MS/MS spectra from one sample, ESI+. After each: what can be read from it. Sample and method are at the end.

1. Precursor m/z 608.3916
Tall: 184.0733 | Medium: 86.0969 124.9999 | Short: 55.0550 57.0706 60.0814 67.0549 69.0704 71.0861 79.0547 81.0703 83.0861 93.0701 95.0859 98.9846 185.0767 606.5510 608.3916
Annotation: Likely formula C30H58NO9P ([M+H]+, ion C30H59NO9P+). Likely class: Glycerophospholipids. Retention time: 234 s.
Assigned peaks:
57.0706 = C4H9+
60.0814 = C3H10N+
67.0549 = C5H7+
69.0704 = C5H9+
71.0861 = C5H11+
81.0703 = C6H9+
86.0969 = C5H12N+
95.0859 = C7H11+
124.9999 = C2H6O4P+
184.0733 = C5H15NO4P+
608.3916 = C30H59NO9P+ precursor

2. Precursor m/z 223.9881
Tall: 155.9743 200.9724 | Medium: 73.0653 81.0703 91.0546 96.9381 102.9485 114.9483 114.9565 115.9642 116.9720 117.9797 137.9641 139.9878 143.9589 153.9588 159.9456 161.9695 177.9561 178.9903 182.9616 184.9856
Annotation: Likely inorganic or metal-containing ion. Retention time: 235 s.

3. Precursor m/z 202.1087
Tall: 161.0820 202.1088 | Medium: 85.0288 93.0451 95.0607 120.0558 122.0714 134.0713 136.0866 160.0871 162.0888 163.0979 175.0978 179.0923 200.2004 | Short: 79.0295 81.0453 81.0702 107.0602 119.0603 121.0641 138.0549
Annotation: Ion formula probably C10H12N5+. Retention time: 235 s.
Assigned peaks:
79.0295 = C4H3N2+
81.0453 = C4H5N2+
81.0702 = C6H9+
93.0451 = C5H5N2+
95.0607 = C5H7N2+
107.0602 = C6H7N2+ loss of C4H5N3
119.0603 = C7H7N2+ loss of C3H5N3
120.0558 = C6H6N3+ loss of C4H6N2
122.0714 = C6H8N3+ loss of C4H4N2
134.0713 = C7H8N3+ loss of C3H4N2
136.0866 = C7H10N3+ loss of C3H2N2
160.0871 = C9H10N3+ loss of CH2N2
161.0820 = C8H9N4+ loss of C2H3N
163.0979 = C8H11N4+ loss of C2HN
175.0978 = C9H11N4+ loss of HCN
202.1088 = C10H12N5+ precursor

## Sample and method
Organism: Mus musculus
Instrument: Q Exactive
Extract: methanol-water (1:1)
Method: C8 column, positive mode, Q Exactive
Latitude and longitude as deposited: 35.19 N, 97.44 W
Material: heart slices
Treatment: vehicle
Dataset: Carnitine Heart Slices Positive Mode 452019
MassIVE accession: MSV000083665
